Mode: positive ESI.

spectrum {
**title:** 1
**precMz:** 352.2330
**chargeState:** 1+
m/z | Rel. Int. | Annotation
83.0858 | 0.05 | C6H11+
87.0442 | 0.27 | C4H7O2+
99.0441 | 0.78 | C5H7O2+
101.0597 | 0.05 | C5H9O2+
111.0441 | 0.27 | C6H7O2+
115.0390 | 0.06 | C5H7O3+
115.0754 | 0.09 | C6H11O2+
117.0547 | 0.15 | C5H9O3+
129.0546 | 0.12 | C6H9O3+
131.0704 | 0.10 | C6H11O3+
143.0704 | 0.11 | C7H11O3+
149.0810 | 0.17 | C6H13O4+
161.0812 | 0.08 | C7H13O4+
187.0967 | 0.18 | C9H15O4+
201.1122 | 1.00 | 
203.0914 | 0.73 | 
221.1017 | 0.04 | C9H17O6+
235.1178 | 0.88 | C10H19O6+
352.2375 | 0.05 | C16H34NO7+ (precursor)
}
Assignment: Likely formula C16H30O7 ([M+NH4]+, ion C16H34NO7+). Observed at 7.3 min.

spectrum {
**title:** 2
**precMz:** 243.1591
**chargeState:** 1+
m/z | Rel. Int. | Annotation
83.0857 | 1.00 | C6H11+
107.0857 | 0.05 | C8H11+
111.0442 | 0.07 | C6H7O2+
115.0758 | 0.05 | C6H11O2+
121.1012 | 0.06 | C9H13+
123.1167 | 0.04 | C9H15+
143.0705 | 0.16 | C7H11O3+
161.0811 | 0.20 | C7H13O4+ loss of C6H10
}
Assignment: Likely formula C13H22O4 ([M+H]+, ion C13H23O4+). Observed at 7.3 min.
Candidates for C13H22O4 [M+H]+, with the chance of each: 18% CCC=CCCOC(=O)CCCCCC(=O)O (in silico); 7% 1,8-dioxacyclopentadecane-9,15-dione, O=C1CCCCCC(=O)OCCCCCCO1; 75% other

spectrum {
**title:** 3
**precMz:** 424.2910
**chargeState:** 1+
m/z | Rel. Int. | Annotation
87.0442 | 0.33 | C4H7O2+
89.0599 | 0.13 | C4H9O2+
95.0493 | 0.08 | C6H7O+
115.0755 | 1.00 | C6H11O2+
131.0704 | 0.06 | C6H11O3+
133.0858 | 0.08 | C6H13O3+
159.1019 | 0.06 | C8H15O3+
175.0966 | 0.10 | C8H15O4+
177.1122 | 0.06 | C8H17O4+
219.1226 | 0.04 | C10H19O5+
247.1545 | 0.08 | C12H23O5+
289.1648 | 0.08 | 
307.1755 | 0.19 | C14H27O7+
424.2927 | 0.12 | C20H42NO8+ (precursor)
}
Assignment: Likely formula C20H38O8 ([M+NH4]+, ion C20H42NO8+). Observed at 7.4 min.

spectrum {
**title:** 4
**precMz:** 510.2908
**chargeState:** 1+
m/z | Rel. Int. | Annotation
83.0493 | 0.05 | C5H7O+
89.0599 | 0.16 | C4H9O2+
93.0703 | 0.04 | C7H9+
99.0444 | 0.09 | C5H7O2+
107.0857 | 0.06 | C8H11+
109.0650 | 0.04 | C7H9O+
111.0441 | 0.21 | C6H7O2+
115.0755 | 0.09 | C6H11O2+
129.0549 | 0.10 | C6H9O3+
132.0549 | 0.06 | 
133.0859 | 0.07 | C6H13O3+
133.1015 | 0.08 | C10H13+
143.0706 | 0.20 | C7H11O3+
155.0704 | 0.43 | C8H11O3+
161.0809 | 0.27 | C7H13O4+
173.0814 | 0.20 | C8H13O4+
187.0966 | 0.68 | C9H15O4+
199.0959 | 0.04 | C10H15O4+
217.1073 | 1.00 | C10H17O5+
249.1335 | 0.46 | C11H21O6+
261.1337 | 0.13 | C12H21O6+
403.1986 | 0.15 | 
433.2083 | 0.22 | C20H33O10+ loss of C3H11NO
510.2930 | 0.24 | C23H44NO11+ (precursor)
}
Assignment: Likely formula C23H40O11 ([M+NH4]+, ion C23H44NO11+). Observed at 7.3 min.

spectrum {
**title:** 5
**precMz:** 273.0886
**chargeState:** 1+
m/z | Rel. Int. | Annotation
98.9842 | 0.06 | H4O4P+
107.0492 | 0.04 | C7H7O+
115.0543 | 0.06 | C9H7+
117.0699 | 0.12 | C9H9+
175.0156 | 0.49 | C6H8O4P+ loss of C6H10O
187.0155 | 0.65 | C7H8O4P+ loss of C5H10O
205.0262 | 0.07 | C7H10O5P+ loss of C5H8
215.0469 | 1.00 | C9H12O4P+ loss of C3H6O
}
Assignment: Ion formula probably C12H18O5P+. Observed at 7.3 min.

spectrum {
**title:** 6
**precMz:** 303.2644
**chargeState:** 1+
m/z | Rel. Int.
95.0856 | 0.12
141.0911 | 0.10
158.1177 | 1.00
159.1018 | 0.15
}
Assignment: Formula candidates: C16H35N2O3+ (score 0.51, explains 79%). Under C16H35N2O3+: fragments: 159.1018 C8H15O3+, 158.1177 C8H16NO2+, 141.0911 C8H13O2+, 95.0856 C7H11+. Observed at 7.2 min.

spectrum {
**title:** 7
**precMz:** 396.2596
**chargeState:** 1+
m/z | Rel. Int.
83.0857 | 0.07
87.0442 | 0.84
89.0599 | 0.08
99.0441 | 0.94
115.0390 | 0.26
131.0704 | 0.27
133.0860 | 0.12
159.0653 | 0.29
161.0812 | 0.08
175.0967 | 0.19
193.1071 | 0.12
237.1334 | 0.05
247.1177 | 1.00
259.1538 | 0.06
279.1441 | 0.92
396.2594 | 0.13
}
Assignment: By mass alone: 161.0812 C7H13O4+, 159.0653 C7H11O4+, 133.0860 C6H13O3+, 131.0704 C6H11O3+, 115.0390 C5H7O3+, 99.0441 C5H7O2+, 89.0599 C4H9O2+, 87.0442 C4H7O2+, 83.0857 C6H11+. Formula candidates: C18H38NO8+ (score 0.43, explains 79%). Observed at 7.4 min.

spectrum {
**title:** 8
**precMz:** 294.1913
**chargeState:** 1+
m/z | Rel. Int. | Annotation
83.0493 | 0.05 | C5H7O+
89.0598 | 0.04 | C4H9O2+
111.0441 | 0.36 | C6H7O2+
115.0754 | 0.24 | C6H11O2+
117.0910 | 0.42 | C6H13O2+
129.0546 | 0.14 | C6H9O3+
135.1015 | 0.15 | C6H15O3+
143.0703 | 0.24 | C7H11O3+
155.0703 | 0.30 | C8H11O3+
161.0809 | 0.23 | C7H13O4+
187.0965 | 1.00 | 
227.1278 | 0.06 | C12H19O4+ loss of CH9NO2
245.1384 | 0.05 | C12H21O5+ loss of CH7NO
277.1650 | 0.05 | C13H25O6+ loss of NH3
}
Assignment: Likely formula C13H24O6 ([M+NH4]+, ion C13H28NO6+). Observed at 7.2 min.

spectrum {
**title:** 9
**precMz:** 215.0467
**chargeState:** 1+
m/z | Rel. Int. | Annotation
81.0701 | 0.08 | C6H9+
91.0543 | 0.06 | C7H7+
95.0494 | 0.07 | C6H7O+
95.0856 | 0.20 | C7H11+
98.9842 | 0.11 | H4O4P+
107.0492 | 0.09 | C7H7O+
115.0543 | 0.18 | C9H7+ loss of H5O4P
117.0699 | 0.20 | C9H9+ loss of H3PO4
119.0855 | 0.06 | C9H11+ loss of HO4P
123.0801 | 0.06 | C8H11O+ loss of CHO3P
135.0805 | 0.05 | C9H11O+ loss of HPO3
141.0912 | 0.08 | 
161.1327 | 0.13 | 
169.0863 | 0.12 | 
175.0156 | 1.00 | C6H8O4P+ loss of C3H4
179.1432 | 0.06 | 
187.0155 | 0.99 | C7H8O4P+ loss of C2H4
197.0360 | 0.05 | C9H10O3P+ loss of H2O
205.0260 | 0.13 | 
215.0469 | 0.69 | C9H12O4P+ (precursor)
}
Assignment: Likely formula C9H11O4P ([M+H]+, ion C9H12O4P+). Observed at 7.2 min.

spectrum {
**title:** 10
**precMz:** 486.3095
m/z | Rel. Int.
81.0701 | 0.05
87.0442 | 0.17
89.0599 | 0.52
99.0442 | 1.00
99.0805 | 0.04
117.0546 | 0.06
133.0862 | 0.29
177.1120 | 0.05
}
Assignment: By mass alone: 133.0862 C6H13O3+, 117.0546 C5H9O3+, 99.0442 C5H7O2+, 89.0599 C4H9O2+, 87.0442 C4H7O2+, 81.0701 C6H9+. Observed at 7.4 min.

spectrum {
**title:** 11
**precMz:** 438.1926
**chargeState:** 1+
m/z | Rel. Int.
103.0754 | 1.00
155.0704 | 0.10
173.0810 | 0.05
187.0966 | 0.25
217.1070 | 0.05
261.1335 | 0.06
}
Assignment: By mass alone: 155.0704 C8H11O3+, 103.0754 C5H11O2+. Formula candidates: C25H28NO6+ (score 0.40, explains 94%). Observed at 7.4 min.

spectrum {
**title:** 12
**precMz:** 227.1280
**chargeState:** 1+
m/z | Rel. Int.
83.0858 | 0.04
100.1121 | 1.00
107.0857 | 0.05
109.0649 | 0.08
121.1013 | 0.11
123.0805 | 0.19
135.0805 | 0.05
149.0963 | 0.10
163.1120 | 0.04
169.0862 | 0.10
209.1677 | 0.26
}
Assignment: Likely formula C12H18O4 ([M+H]+, ion C12H19O4+). Some main peaks are unassigned, so the spectrum may be mixed. Observed at 7.4 min.

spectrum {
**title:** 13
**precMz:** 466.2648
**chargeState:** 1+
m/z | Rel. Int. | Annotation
83.0495 | 0.18 | C5H7O+
85.0648 | 0.05 | C5H9O+
87.0441 | 0.05 | C4H7O2+
89.0599 | 0.21 | C4H9O2+
97.0651 | 0.06 | C6H9O+
99.0441 | 0.17 | C5H7O2+
101.0598 | 0.24 | C5H9O2+
102.0632 | 0.05 | 
111.0441 | 0.72 | C6H7O2+
112.0476 | 0.23 | 
115.0755 | 0.23 | C6H11O2+
116.0787 | 0.10 | 
129.0548 | 0.20 | C6H9O3+
130.0579 | 0.10 | 
133.0857 | 0.12 | C6H13O3+
143.0706 | 0.31 | C7H11O3+
144.0739 | 0.12 | 
154.1227 | 0.06 | C9H16NO+
155.0704 | 1.00 | C8H11O3+
156.0738 | 0.53 | 
161.0811 | 0.28 | C7H13O4+
162.0847 | 0.14 | 
173.0811 | 0.39 | C8H13O4+
174.0839 | 0.18 | 
187.0966 | 0.95 | C9H15O4+
188.0998 | 0.48 | 
217.1070 | 0.57 | C10H17O5+
218.1103 | 0.37 | 
249.1311 | 0.05 | 
250.1368 | 0.06 | 
261.1333 | 0.16 | C12H21O6+
262.1372 | 0.10 | 
404.2000 | 0.05 | 
431.2093 | 0.05 | 
434.2107 | 0.10 | 
466.2611 | 0.09 | C21H40NO10+ (precursor)
}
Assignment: Likely formula C21H36O10 ([M+NH4]+, ion C21H40NO10+). Observed at 7.3 min.

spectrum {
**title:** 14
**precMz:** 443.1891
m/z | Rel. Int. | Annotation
81.0700 | 0.01 | C6H9+
87.0442 | 0.03 | C4H7O2+
89.0599 | 0.13 | C4H9O2+
90.0629 | 0.01 | 
99.0441 | 0.29 | C5H7O2+
99.0805 | 0.03 | C6H11O+
100.0474 | 0.05 | 
101.0597 | 0.03 | C5H9O2+
115.0753 | 0.02 | C6H11O2+
117.0911 | 0.13 | C6H13O2+
118.0944 | 0.05 | 
133.0861 | 0.07 | C6H13O3+
134.0891 | 0.01 | 
175.1333 | 0.04 | C9H19O3+
176.1360 | 0.02 | 
234.1786 | 0.01 | 
426.3142 | 0.02 | 
443.1891 | 1.00 | C19H32NaO10+ (precursor)
}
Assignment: Ion formula probably C19H32NaO10+. This scan alone may not settle the call. Observed at 7.2 min.

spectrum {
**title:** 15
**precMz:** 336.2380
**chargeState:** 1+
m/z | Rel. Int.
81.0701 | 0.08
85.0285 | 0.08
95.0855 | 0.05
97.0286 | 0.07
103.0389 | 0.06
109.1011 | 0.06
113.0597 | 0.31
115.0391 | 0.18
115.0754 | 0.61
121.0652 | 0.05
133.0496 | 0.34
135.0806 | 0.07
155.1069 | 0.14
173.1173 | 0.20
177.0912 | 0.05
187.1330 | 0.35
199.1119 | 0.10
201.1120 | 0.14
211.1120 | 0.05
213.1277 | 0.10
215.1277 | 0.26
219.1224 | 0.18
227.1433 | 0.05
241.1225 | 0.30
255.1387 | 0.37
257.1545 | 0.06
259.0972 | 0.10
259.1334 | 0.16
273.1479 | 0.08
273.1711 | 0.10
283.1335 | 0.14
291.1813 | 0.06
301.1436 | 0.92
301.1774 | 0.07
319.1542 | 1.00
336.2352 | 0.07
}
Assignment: Ion formula probably C16H34NO6+. This scan alone may not settle the call. Some main peaks are unassigned, so the spectrum may be mixed. Observed at 7.1 min.

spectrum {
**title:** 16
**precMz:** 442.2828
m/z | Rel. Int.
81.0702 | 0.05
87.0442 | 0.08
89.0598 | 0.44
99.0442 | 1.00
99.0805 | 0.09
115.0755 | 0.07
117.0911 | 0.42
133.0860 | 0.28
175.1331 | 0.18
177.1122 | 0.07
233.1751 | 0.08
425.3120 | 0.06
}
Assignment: By mass alone: 133.0860 C6H13O3+, 117.0911 C6H13O2+, 115.0755 C6H11O2+, 99.0805 C6H11O+, 99.0442 C5H7O2+, 89.0598 C4H9O2+, 87.0442 C4H7O2+. Formula candidates: C20H44NO7S+ (score 0.09, explains 92%). Observed at 7.2 min.

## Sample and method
Source given for the study: environmental samples
MS platform: Q Exactive
Study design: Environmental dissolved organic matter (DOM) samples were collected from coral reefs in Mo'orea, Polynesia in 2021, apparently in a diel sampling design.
Material: reef water dissolved organic matter
Setting: coral reef
Data set: Moorea2021 Diel PearlJam Recharge
